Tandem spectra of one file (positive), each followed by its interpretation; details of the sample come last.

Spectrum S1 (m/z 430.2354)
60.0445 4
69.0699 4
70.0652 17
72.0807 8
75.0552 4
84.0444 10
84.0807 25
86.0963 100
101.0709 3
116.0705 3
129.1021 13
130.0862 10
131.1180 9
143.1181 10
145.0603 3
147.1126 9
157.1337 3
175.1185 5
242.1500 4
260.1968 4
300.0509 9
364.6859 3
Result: By mass alone: 147.1126 C6H15N2O2+, 143.1181 C7H15N2O+, 131.1180 C6H15N2O+, 130.0862 C6H12NO2+, 129.1021 C6H13N2O+, 86.0963 C5H12N+, 84.0807 C5H10N+, 84.0444 C4H6NO+, 72.0807 C4H10N+, 70.0652 C4H8N+. Commonly read as 86.0963 (leucine or isoleucine immonium), 84.0807 (lysine or pipecolate immonium), 70.0652 (proline immonium), though other structures fit. No confident formula. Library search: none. Retention time: 3.3 min.

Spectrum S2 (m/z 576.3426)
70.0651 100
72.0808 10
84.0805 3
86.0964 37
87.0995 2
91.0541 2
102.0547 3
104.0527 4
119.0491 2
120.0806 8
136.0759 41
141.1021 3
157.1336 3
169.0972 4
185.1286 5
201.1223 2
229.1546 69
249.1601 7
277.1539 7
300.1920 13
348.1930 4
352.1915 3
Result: By mass alone: 136.0759 C8H10NO+, 120.0806 C8H10N+, 86.0964 C5H12N+, 72.0808 C4H10N+, 70.0651 C4H8N+. Commonly read as 136.0759 (tyrosine immonium), 86.0964 (leucine or isoleucine immonium), 70.0651 (proline immonium), though other structures fit. Tentative formulas, best first: C34H46N3O5+ (score 0.40, explains 92%). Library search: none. Retention time: 4.4 min.

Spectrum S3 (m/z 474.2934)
70.0651 12 C4H8N+
72.0807 26 C4H10N+
74.0599 19 C3H8NO+
84.0442 7 C4H6NO+
84.0806 6 C5H10N+
86.0963 100 C5H12N+
101.0707 7 C4H9N2O+
114.1025 7 C5H12N3+
132.1017 8 C6H14NO2+
143.1177 27 C7H15N2O+
145.0971 8 C6H13N2O2+
171.1130 15 C8H15N2O2+
173.0919 11 C7H13N2O3+
173.1284 5 C8H17N2O2+
197.1283 5 C10H17N2O2+
233.1497 8 C10H21N2O4+
242.1502 7 C11H20N3O3+
243.1330 5 C11H19N2O4+
255.1005 5 C16H15O3+
325.1873 7 C15H25N4O4+
343.1973 11 C15H27N4O5+
456.2797 7
Result: Best ion formula, uncertain: C21H40N5O7+. Retention time: 4.1 min.

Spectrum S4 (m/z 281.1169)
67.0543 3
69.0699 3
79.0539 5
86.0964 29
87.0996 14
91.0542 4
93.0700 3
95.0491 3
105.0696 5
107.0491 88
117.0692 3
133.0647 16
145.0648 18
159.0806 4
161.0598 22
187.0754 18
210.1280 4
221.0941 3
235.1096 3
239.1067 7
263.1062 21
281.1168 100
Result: Precursor loses H2O to 263.1062. By mass alone: 107.0491 C7H7O+, 105.0696 C8H9+, 86.0964 C5H12N+, 79.0539 C6H7+. Commonly read as 86.0964 (leucine or isoleucine immonium), though other structures fit. No confident formula. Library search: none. Retention time: 4.4 min.

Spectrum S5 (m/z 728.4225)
62.0767 5
70.0651 100 C4H8N+
72.0807 13 C4H10N+
74.0598 5 C3H8NO+
84.0809 12 C5H10N+
86.0964 83 C5H12N+
88.0393 8 C3H6NO2+
110.0712 11 C5H8N3+
120.0807 16 C8H10N+
129.1018 5 C6H13N2O+
183.1494 23 C10H19N2O+
187.1441 5 C9H19N2O2+
211.1428 6
215.1387 7 C10H19N2O3+
286.1393 7 C12H20N3O5+
298.1008 5
383.1956 6 C22H27N2O4+
443.2865 10 C21H39N4O6+
496.2768 13 C23H38N5O7+
597.3262 9 C32H45N4O7+
728.4199 22 C38H58N5O9+ (precursor)
Result: Best ion formula, uncertain: C38H58N5O9+. Retention time: 4.5 min.

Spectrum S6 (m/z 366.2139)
70.0649 10 C4H8N+
72.0807 7 C4H10N+
83.0604 5 C4H7N2+
84.0446 3
84.0808 10 C5H10N+
86.0964 15 C5H12N+
93.0448 4
95.0604 11 C5H7N2+
102.0548 3
110.0712 100 C5H8N3+
116.0708 10 C5H10NO2+
120.0808 10 C8H10N+
129.1024 4 C6H13N2O+
138.0663 7 C6H8N3O+
166.0608 3
178.1340 28 C10H16N3+
191.1178 4
206.1284 2
223.1552 38 C11H19N4O+
229.1548 3
251.1501 62 C12H19N4O2+
366.2140 14 C17H28N5O4+ (precursor)
Result: C17H28N5O4+; most likely C17H27N5O4 as [M+H]+. No structure assigned. Class: Carboxylic acids and derivatives. Retention time: 3.0 min.
Chance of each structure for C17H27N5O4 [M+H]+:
  CCC(C)C(NC(=O)C(N)Cc1cnc[nH]1)C(=O)N1CCCC1C(=O)O (17%)
  CC(C)CC(NC(=O)C(N)Cc1cnc[nH]1)C(=O)N1CCCC1C(=O)O (16%)
  none of these (67%)

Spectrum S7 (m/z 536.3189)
56.0497 8 C3H6N+
60.0558 6
70.0651 38 C4H8N+
72.0807 15 C4H10N+
74.0599 10 C3H8NO+
84.0443 9 C4H6NO+
84.0807 14 C5H10N+
86.0963 44 C5H12N+
101.0708 10 C4H9N2O+
110.0711 5 C5H8N3+
115.0862 7 C5H11N2O+
116.0704 11 C5H10NO2+
120.0807 71 C8H10N+
129.1022 12 C6H13N2O+
143.1178 8 C7H15N2O+
158.0925 10 C6H12N3O2+
175.1186 15 C6H15N4O2+
187.1440 32 C9H19N2O2+
190.0971 9 C10H12N3O+
215.1389 4 C10H19N2O3+
305.1601 6 C15H21N4O3+
536.3187 100 C25H42N7O6+ (precursor)
Result: Best ion formula, uncertain: C25H42N7O6+. The call may need more than this one scan. Retention time: 3.6 min.

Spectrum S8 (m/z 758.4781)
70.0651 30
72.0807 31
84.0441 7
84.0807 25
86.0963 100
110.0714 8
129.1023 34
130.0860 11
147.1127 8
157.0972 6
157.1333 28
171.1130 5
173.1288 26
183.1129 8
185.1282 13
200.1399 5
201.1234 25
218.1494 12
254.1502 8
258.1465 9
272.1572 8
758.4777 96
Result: By mass alone: 173.1288 C8H17N2O2+, 157.1333 C8H17N2O+, 157.0972 C7H13N2O2+, 147.1127 C6H15N2O2+, 130.0860 C6H12NO2+, 129.1023 C6H13N2O+, 110.0714 C5H8N3+, 86.0963 C5H12N+, 84.0807 C5H10N+, 84.0441 C4H6NO+, 72.0807 C4H10N+, 70.0651 C4H8N+. Commonly read as 86.0963 (leucine or isoleucine immonium), 84.0807 (lysine or pipecolate immonium), 70.0651 (proline immonium), though other structures fit. No confident formula. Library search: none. Retention time: 3.8 min.

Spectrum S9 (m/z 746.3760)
70.0651 100 C4H8N+
72.0807 69 C4H10N+
84.0444 25 C4H6NO+
84.0807 23 C5H10N+
86.0963 91 C5H12N+
101.0708 8 C4H9N2O+
102.0548 18 C4H8NO2+
110.0713 8 C5H8N3+
120.0807 8 C8H10N+
129.0658 8 C5H9N2O2+
129.1021 25 C6H13N2O+
159.1129 7 C7H15N2O2+
171.1124 8 C8H15N2O2+
197.1287 12 C10H17N2O2+
201.1235 8 C9H17N2O3+
215.1399 20 C10H19N2O3+
225.1229 13 C11H17N2O3+
247.1114 25
348.1573 20
482.2643 10 C19H40N5O7S+
500.2701 16
660.8839 9
Result: Best ion formula, uncertain: C32H56N7O11S+. Retention time: 4.1 min.

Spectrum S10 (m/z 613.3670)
60.0558 12
70.0651 100 C4H8N+
72.0807 4 C4H10N+
84.0443 2
84.0808 4
86.0964 13 C5H12N+
110.0713 5 C5H8N3+
112.0868 8 C5H10N3+
115.0864 7 C5H11N2O+
116.0707 16 C5H10NO2+
129.1021 2
130.0975 5 C5H12N3O+
134.0598 4
140.0816 9 C6H10N3O+
158.0928 9 C6H12N3O2+
175.1189 47 C6H15N4O2+
180.0657 2
195.1118 2
254.1622 3
255.1447 9 C11H19N4O3+
272.1715 85 C11H22N5O3+
613.3687 37 C27H49N8O8+ (precursor)
Result: Best ion formula, uncertain: C27H49N8O8+. Retention time: 3.3 min.

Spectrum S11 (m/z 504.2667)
70.0651 50 C4H8N+
72.0807 77 C4H10N+
74.0600 36 C3H8NO+
84.0443 16 C4H6NO+
84.0808 24 C5H10N+
86.0963 100 C5H12N+
101.0710 24 C4H9N2O+
110.0712 11 C5H8N3+
120.0805 9 C8H10N+
128.1070 9 C7H14NO+
129.1020 16 C6H13N2O+
132.1020 17 C6H14NO2+
143.1181 12 C7H15N2O+
173.1285 55 C8H17N2O2+
187.1075 13 C8H15N2O3+
201.1232 25 C9H17N2O3+
247.1107 19
286.1395 11 C12H20N3O5+
304.1494 19 C12H22N3O6+
316.1497 9 C13H22N3O6+
486.2535 11
504.2625 9 C21H38N5O9+ (precursor)
Result: C21H38N5O9+; most likely C21H37N5O9 as [M+H]+. No structure assigned. This scan alone may not settle the call. Retention time: 3.7 min.

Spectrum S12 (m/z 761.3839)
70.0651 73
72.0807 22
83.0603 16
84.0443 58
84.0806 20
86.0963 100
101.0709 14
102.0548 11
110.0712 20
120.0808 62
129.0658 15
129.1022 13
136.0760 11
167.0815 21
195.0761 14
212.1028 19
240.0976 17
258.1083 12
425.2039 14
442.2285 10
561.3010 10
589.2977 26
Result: By mass alone: 167.0815 C8H11N2O2+, 136.0760 C8H10NO+, 129.1022 C6H13N2O+, 129.0658 C5H9N2O2+, 120.0808 C8H10N+, 110.0712 C5H8N3+, 102.0548 C4H8NO2+, 101.0709 C4H9N2O+, 86.0963 C5H12N+, 84.0806 C5H10N+, 84.0443 C4H6NO+, 83.0603 C4H7N2+, 72.0807 C4H10N+, 70.0651 C4H8N+. Commonly read as 120.0808 (phenylalanine immonium), 110.0712 (histidine immonium), 86.0963 (leucine or isoleucine immonium), though other structures fit. No confident formula. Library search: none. Retention time: 4.2 min.

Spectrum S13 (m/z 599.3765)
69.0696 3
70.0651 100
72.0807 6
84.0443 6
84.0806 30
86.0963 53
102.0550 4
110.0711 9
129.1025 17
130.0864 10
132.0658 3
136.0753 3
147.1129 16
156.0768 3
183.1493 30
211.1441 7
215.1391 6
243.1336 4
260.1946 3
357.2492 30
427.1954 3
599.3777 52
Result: Tentative formulas, best first: C28H51N6O8+ (score 0.64, explains 100%). Top candidate: [M+H]+ of C28H50N6O8. Assuming C28H51N6O8+: fragment formulas: 357.2492 C17H33N4O4+, 215.1391 C10H19N2O3+, 211.1441 C11H19N2O2+, 183.1493 C10H19N2O+, 147.1129 C6H15N2O2+, 130.0864 C6H12NO2+, 129.1025 C6H13N2O+, 110.0711 C5H8N3+, 102.0550 C4H8NO2+, 86.0963 C5H12N+, 84.0806 C5H10N+, 84.0443 C4H6NO+, 72.0807 C4H10N+, 70.0651 C4H8N+. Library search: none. Retention time: 3.3 min.

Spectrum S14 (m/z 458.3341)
55.0544 6 C4H7+
70.0651 45 C4H8N+
72.0807 100 C4H10N+
84.0441 8 C4H6NO+
84.0807 37 C5H10N+
86.0963 46 C5H12N+
102.0548 4
110.0713 9 C5H8N3+
116.0704 11 C5H10NO2+
129.1022 21 C6H13N2O+
130.0865 14 C6H12NO2+
147.1131 18 C6H15N2O2+
171.1492 17 C9H19N2O+
185.1649 6 C10H21N2O+
199.1441 11 C10H19N2O2+
214.1186 8 C9H16N3O3+
227.1026 5 C10H15N2O4+
229.1541 4 C11H21N2O3+
244.1294 4
260.1972 14 C12H26N3O3+
343.1610 4
458.3354 50 C22H44N5O5+ (precursor)
Result: C22H44N5O5+; most likely C22H43N5O5 as [M+H]+. No structure assigned. Retention time: 3.2 min.
Chance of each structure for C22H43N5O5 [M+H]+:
  CC(C)CC(NC(=O)C(NC(=O)C(N)C(C)C)C(C)C)C(=O)NC(CCCCN)C(=O)O (in silico) (8%)
  CCC(C)C(NC(=O)C(NC(=O)C(N)C(C)C)C(C)C)C(=O)NC(CCCCN)C(=O)O (in silico) (3%)
  none of these (89%)

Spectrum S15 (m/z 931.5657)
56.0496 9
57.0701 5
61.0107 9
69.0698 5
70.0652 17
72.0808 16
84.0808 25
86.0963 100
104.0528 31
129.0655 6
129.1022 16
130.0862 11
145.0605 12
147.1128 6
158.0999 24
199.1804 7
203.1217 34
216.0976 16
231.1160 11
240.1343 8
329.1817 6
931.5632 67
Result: By mass alone: 147.1128 C6H15N2O2+, 145.0605 C5H9N2O3+, 130.0862 C6H12NO2+, 129.1022 C6H13N2O+, 129.0655 C5H9N2O2+, 86.0963 C5H12N+, 84.0808 C5H10N+, 72.0808 C4H10N+, 70.0652 C4H8N+, 57.0701 C4H9+, 56.0496 C3H6N+. Commonly read as 86.0963 (leucine or isoleucine immonium), 84.0808 (lysine or pipecolate immonium), 70.0652 (proline immonium), though other structures fit. No confident formula. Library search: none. Retention time: 4.2 min.

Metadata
Species: Mus musculus
Mass spectrometer: Q Exactive
This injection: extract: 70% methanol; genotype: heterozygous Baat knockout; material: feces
Study: BAAT knockout mouse metabolome
Tags: Mouse, bile acid, BAAT
